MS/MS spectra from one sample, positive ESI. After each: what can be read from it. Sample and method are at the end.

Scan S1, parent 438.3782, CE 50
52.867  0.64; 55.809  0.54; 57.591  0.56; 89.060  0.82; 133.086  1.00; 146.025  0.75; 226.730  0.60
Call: Best ion formula, uncertain: C23H52NO6+. Some main peaks are unassigned, so the spectrum may be mixed. Observed at 19.9 min.

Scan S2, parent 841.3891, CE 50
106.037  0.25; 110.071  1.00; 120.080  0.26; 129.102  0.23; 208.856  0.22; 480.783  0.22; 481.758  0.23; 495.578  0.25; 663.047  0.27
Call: By mass alone: 129.102 C6H13N2O+, 120.080 C8H10N+, 110.071 C5H8N3+. Observed at 17.7 min.

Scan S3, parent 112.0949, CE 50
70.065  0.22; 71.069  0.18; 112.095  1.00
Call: Composition C6H11N2+; not identified further. What was isolated is the M+1 isotope of that ion. Estimated probability 0.97. Observed at 17.7 min.

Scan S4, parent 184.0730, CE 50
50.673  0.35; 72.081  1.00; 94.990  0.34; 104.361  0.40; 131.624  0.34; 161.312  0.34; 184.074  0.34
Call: Composition C5H15NO4P+; not identified further. This scan alone may not settle the call. The spectrum may be mixed. Observed at 18.0 min.

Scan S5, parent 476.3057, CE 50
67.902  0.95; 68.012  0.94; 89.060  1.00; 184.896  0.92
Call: Best ion formula, uncertain: C20H46NO11+. This scan alone may not settle the call. Estimated probability 0.81. Observed at 19.3 min.
Peak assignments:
m/z 89.060 C4H9O2+

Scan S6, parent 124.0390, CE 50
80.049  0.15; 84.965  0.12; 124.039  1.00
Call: C6H6NO2+; most likely C6H5NO2 as [M+H]+. No structure assigned. This scan alone may not settle the call. Estimated probability 0.78. Observed at 19.7 min.
Candidates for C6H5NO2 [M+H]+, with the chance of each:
0.39 nicotinic acid, O=C(O)c1cccnc1
0.06 Isonicotinic acid, O=C(O)c1ccncc1
0.55 not listed
Peak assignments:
m/z 80.049 C5H6N+ (CO2 lost)
m/z 124.039 C6H6NO2+ (precursor)

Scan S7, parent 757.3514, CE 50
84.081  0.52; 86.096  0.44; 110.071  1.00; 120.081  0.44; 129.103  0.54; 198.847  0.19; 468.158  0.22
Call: By mass alone: 120.081 C8H10N+, 110.071 C5H8N3+, 86.096 C5H12N+, 84.081 C5H10N+. The spectrum may be mixed. Observed at 17.6 min.

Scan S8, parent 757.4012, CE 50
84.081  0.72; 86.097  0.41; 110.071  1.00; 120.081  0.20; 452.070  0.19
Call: By mass alone: 120.081 C8H10N+, 110.071 C5H8N3+, 86.097 C5H12N+, 84.081 C5H10N+. The spectrum may be mixed. Observed at 17.6 min.

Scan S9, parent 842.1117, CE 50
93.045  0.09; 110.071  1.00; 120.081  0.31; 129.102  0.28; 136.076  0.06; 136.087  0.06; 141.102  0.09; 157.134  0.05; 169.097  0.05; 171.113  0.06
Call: By mass alone: 171.113 C8H15N2O2+, 169.097 C8H13N2O2+, 141.102 C7H13N2O+, 136.076 C8H10NO+, 129.102 C6H13N2O+, 120.081 C8H10N+, 110.071 C5H8N3+, 93.045 C5H5N2+. The spectrum may be mixed. Observed at 17.5 min.

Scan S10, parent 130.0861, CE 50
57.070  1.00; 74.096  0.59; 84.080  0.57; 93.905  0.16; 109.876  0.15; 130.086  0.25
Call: C6H12NO2+; most likely C6H11NO2 as [M+H]+. No structure assigned. Estimated probability 0.76. The spectrum may be mixed. Observed at 17.8 min.
Candidates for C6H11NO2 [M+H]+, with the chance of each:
0.24 Pipecolic acid, O=C(O)C1CCCCN1
0.76 not listed
Peak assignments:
m/z 57.070 C4H9+ (C2H3NO2 lost)
m/z 74.096 C4H12N+ (C2O2 lost)
m/z 84.080 C5H10N+ (CH2O2 lost)
m/z 130.086 C6H12NO2+ (precursor)

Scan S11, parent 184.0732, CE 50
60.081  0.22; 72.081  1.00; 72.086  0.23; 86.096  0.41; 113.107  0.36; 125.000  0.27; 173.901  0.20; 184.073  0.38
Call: Best ion formula, uncertain: C5H15NO4P+. Estimated probability 0.68. The spectrum may be mixed. Observed at 17.6 min.
Peak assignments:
m/z 60.081 C3H10N+
m/z 72.081 C4H10N+
m/z 86.096 C5H12N+ (H3PO4 lost)
m/z 125.000 C2H6O4P+ (C3H9N lost)
m/z 184.073 C5H15NO4P+ (precursor)

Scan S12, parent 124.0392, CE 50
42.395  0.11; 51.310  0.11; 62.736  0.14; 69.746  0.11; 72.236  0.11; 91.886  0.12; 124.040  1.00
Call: Composition C6H6NO2+; not identified further. This scan alone may not settle the call. The spectrum may be mixed. Observed at 17.8 min.

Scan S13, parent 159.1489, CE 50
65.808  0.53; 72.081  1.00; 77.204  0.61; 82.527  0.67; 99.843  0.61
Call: Composition C8H19N2O+; not identified further. This scan alone may not settle the call. Some main peaks are unassigned, so the spectrum may be mixed. Observed at 18.4 min.

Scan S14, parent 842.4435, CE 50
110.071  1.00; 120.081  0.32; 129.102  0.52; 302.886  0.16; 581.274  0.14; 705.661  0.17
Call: By mass alone: 129.102 C6H13N2O+, 120.081 C8H10N+, 110.071 C5H8N3+. The spectrum may be mixed. Observed at 17.6 min.

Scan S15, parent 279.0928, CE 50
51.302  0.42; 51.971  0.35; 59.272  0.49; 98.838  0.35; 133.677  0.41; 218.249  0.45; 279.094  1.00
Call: Best ion formula, uncertain: C18H16OP+. This scan alone may not settle the call. Some main peaks are unassigned, so the spectrum may be mixed. Observed at 19.1 min.

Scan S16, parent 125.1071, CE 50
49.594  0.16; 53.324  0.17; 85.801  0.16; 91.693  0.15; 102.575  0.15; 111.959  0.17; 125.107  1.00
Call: Composition C7H13N2+; not identified further. This ion alone may not settle the call. Observed at 19.7 min.

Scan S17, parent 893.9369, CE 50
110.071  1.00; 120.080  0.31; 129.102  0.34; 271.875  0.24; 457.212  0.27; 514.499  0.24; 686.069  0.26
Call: By mass alone: 129.102 C6H13N2O+, 120.080 C8H10N+, 110.071 C5H8N3+. The spectrum may be mixed. Observed at 17.6 min.

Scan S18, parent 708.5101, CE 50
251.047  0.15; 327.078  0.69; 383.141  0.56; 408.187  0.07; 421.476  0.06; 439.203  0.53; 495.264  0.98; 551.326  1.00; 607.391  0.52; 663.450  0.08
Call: Candidate ion formulas, none certain: C44H71NO4P+ (score 0.42, explains 76%). Observed at 19.9 min.

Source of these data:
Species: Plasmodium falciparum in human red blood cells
Acquired on: Thermo Orbitrap Exploris 240
Run details: dose: 41 µM; strain: PfD7-GFP; material: red blood cells; time: 8 h; health: infected; chromatography: HILIC; Atlantis Premier BEH Z-HILIC (100 x 2.1mm, 1.7um)
Dataset: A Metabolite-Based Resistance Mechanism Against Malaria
